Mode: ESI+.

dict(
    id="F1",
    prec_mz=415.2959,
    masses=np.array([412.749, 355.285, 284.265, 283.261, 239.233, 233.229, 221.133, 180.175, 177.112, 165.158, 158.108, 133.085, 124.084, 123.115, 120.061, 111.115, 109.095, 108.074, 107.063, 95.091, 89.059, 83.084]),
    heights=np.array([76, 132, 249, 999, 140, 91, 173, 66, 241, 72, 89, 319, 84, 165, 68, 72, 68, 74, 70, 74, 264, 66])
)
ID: By mass alone: 89.059 C4H9O2+. RT 446 s.

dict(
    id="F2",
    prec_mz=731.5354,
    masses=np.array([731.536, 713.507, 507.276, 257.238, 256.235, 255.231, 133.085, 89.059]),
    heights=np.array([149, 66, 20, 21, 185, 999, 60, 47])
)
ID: Tentative formulas, best first: C39H76N2O8P+ 0.32. RT 412 s.

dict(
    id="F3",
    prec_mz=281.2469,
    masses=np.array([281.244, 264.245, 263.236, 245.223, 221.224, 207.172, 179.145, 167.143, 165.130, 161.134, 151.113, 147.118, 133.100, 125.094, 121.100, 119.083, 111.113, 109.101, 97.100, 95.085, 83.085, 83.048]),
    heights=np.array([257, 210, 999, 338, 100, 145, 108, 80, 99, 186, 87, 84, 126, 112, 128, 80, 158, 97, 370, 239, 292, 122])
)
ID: Losses from the precursor: H2O to 263.236. The ion is C18H33O2+. A better scan would help confirm this. RT 437 s.

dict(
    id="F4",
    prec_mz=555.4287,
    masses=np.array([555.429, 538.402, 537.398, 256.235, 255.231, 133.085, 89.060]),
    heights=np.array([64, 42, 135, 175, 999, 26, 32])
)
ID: Tentative composition C29H61O9+. What was isolated is the M+2 isotope of that ion. RT 418 s.

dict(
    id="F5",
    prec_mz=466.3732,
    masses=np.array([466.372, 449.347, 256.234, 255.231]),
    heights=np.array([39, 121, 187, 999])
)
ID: Losses from the precursor: NH3 to 449.347. Peaks explained: 449.347 C24H49O7+, 255.231 C16H31O2+. [M+NH4]+ of C24H48O7; a weak lead is CCCCCCCCCCCCCC(=O)OCCOCCOCCOCCOCCO or something close to it. Class: Fatty Acyls. RT 419 s.
Candidates for C24H48O7 [M+NH4]+, with the chance of each: CCCCCCCCCCCCCC(=O)OCCOCCOCCOCCOCCO 67%; other 33%

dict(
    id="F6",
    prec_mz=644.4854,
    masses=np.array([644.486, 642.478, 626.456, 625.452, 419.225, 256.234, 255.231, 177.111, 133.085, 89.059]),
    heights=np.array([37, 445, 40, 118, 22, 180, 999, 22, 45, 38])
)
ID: Tentative composition C34H71KNO7+. Another ion of the same compound would help confirm this. RT 413 s.

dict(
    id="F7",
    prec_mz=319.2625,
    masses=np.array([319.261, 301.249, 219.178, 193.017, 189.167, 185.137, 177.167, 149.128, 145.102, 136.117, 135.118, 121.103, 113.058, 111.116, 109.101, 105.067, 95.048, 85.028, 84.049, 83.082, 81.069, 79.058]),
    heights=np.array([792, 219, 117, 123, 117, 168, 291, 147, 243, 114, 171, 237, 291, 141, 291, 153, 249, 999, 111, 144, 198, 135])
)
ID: Assigned ions: 111.116 C8H15+, 109.101 C8H13+, 85.028 C4H5O2+, 81.069 C6H9+. A weak lead: FA 21:4, C21H34O2, [M+H]+. RT 425 s.

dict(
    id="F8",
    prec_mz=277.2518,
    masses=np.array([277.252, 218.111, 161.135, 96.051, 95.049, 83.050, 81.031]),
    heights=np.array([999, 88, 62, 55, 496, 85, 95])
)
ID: Tentative composition C19H33O+. A better scan would help confirm this. RT 444 s.
Candidates, with the chance of each: nonadeca-10,13,16-trien-2-one, CCC=CCC=CCC=CCCCCCCCC(C)=O as [M+H]+ 10%; C=CCCCCCCCC(O)C1CC(O)C(CCCCC)O1 as [M+H-2H2O]+ 8%; 1-decoxy-4-propan-2-ylbenzene, CCCCCCCCCCOc1ccc(C(C)C)cc1 as [M+H]+ 3%; other 79%

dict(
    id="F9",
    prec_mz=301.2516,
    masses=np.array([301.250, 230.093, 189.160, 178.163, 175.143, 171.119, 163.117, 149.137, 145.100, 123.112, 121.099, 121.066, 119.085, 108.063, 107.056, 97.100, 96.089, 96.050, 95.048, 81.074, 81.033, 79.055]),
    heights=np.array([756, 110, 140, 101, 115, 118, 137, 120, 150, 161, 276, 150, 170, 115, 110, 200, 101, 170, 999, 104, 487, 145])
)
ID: Peaks explained: 145.100 C11H13+, 119.085 C9H11+, 97.100 C7H13+, 95.048 C6H7O+, 81.033 C5H5O+, 79.055 C6H7+. Tentative composition C21H33O+. RT 426 s.

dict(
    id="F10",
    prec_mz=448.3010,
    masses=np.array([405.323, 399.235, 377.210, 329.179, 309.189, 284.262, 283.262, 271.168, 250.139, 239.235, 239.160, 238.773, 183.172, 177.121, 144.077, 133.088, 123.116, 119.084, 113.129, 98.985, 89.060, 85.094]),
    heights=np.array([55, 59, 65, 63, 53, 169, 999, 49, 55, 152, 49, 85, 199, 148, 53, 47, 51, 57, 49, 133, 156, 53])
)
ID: By mass alone: 123.116 C9H15+, 89.060 C4H9O2+. RT 443 s.

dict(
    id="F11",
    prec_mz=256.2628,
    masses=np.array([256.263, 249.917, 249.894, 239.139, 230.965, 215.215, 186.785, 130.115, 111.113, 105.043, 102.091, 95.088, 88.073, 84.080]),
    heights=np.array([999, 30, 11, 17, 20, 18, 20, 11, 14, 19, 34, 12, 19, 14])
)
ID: Assigned ions: 102.091 C5H12NO+, 84.080 C5H10N+. C16H34NO+; most likely C16H33NO as [M+H]+. No structure assigned. RT 422 s.

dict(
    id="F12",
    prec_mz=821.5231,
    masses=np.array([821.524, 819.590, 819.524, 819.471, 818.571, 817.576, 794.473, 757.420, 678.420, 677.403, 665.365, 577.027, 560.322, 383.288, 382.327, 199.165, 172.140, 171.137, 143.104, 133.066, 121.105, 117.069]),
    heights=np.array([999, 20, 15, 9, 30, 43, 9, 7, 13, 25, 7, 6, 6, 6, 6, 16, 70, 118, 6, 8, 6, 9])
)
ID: Main product ions: 677.403 C32H62NaO13+, 171.137 C10H19O2+. C40H78NaO15+; most likely C40H78O15 as [M+Na]+. No structure assigned. RT 420 s.

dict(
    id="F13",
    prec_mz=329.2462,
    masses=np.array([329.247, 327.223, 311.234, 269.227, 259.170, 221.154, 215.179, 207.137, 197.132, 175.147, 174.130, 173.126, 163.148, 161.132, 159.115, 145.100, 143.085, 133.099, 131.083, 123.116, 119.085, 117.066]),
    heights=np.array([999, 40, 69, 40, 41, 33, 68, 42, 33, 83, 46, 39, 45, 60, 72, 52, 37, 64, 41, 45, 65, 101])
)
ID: Losses from the precursor: H2O to 311.234. Fragment formulas: 215.179 C16H23+, 175.147 C13H19+. The ion is C22H33O2+. RT 428 s.

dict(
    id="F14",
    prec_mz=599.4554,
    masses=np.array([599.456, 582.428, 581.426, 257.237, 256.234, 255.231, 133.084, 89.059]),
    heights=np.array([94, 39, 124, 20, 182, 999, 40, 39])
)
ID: Tentative composition C31H65O10+. What was isolated is the M+2 isotope of that ion. RT 413 s.

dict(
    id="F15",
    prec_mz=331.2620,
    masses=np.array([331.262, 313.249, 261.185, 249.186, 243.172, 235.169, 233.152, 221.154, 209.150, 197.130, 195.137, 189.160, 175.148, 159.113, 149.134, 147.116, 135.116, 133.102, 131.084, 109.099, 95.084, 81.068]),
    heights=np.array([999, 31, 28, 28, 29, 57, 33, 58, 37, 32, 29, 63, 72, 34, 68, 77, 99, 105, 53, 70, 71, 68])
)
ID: Assigned ions: 147.116 C11H15+, 135.116 C10H15+, 133.102 C10H13+. The ion is C22H35O2+. RT 440 s.

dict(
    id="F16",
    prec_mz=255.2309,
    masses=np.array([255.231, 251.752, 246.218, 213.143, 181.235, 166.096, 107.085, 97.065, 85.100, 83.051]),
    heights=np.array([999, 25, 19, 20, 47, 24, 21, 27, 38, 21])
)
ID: The ion is C16H31O2+. A better scan would help confirm this. RT 421 s.

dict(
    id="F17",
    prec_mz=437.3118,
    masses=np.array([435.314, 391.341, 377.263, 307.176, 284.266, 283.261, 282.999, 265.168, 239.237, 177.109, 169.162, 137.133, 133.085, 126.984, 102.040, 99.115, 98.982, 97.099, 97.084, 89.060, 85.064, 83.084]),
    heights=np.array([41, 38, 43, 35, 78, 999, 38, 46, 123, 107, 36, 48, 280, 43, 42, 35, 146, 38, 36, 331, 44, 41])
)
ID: Tentative composition C22H45O8+. A better scan would help confirm this. RT 443 s.

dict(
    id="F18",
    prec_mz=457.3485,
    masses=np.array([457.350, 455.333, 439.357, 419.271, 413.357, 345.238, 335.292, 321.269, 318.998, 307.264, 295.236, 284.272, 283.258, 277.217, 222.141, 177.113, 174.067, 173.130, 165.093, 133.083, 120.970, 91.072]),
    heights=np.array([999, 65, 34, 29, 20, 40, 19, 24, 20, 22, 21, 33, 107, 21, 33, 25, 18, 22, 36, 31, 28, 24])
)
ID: Losses from the precursor: CO2 to 413.357. Tentative composition C24H50NaO6+. Another ion of the same compound would help confirm this. RT 439 s.

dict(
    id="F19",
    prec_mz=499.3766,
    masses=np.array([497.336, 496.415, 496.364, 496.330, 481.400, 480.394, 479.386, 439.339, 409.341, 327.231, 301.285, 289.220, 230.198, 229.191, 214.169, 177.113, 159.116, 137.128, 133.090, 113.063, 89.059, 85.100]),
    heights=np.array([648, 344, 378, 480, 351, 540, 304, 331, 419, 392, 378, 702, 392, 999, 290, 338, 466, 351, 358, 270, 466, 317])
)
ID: Tentative composition C32H51O4+. A better scan would help confirm this. Much of the strong signal is not assigned to this ion. RT 437 s.

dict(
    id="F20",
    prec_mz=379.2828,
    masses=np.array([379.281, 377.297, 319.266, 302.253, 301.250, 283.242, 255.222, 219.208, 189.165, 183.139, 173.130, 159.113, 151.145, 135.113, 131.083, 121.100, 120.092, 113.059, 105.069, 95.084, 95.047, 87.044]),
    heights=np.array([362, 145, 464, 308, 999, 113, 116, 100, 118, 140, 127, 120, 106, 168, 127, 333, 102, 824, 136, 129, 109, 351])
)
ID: The ion is C23H39O4+. A better scan would help confirm this. RT 428 s.

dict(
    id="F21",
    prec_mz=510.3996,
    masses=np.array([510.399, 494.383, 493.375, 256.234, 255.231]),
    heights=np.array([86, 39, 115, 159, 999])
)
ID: Losses from the precursor: NH3 to 493.375. Main product ions: 493.375 C26H53O8+, 255.231 C16H31O2+. [M+NH4]+ of C26H52O8; a weak lead is CCCCCCCCCCCCCC(=O)OCCOCCOCCOCCOCCOCCO or something close to it. Class: Fatty Acyls. RT 416 s.
Candidates for C26H52O8 [M+NH4]+, with the chance of each: CCCCCCCCCCCCCC(=O)OCCOCCOCCOCCOCCOCCO 60%; other 40%

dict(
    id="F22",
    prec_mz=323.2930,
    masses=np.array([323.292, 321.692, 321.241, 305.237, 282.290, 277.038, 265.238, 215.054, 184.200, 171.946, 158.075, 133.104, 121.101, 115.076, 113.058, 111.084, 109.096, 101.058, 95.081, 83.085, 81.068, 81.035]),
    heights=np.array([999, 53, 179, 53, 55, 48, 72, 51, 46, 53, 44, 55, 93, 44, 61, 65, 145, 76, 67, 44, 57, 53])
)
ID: The ion is C21H39O2+. A better scan would help confirm this. RT 433 s.

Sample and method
Sample origin: Homo sapiens
MS platform: maXis impact HD
Sample: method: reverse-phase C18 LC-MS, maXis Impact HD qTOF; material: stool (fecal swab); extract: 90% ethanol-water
Study: American Gut Phase 1 - Metabolomics
Tags: human, stool, fecal, metabolome
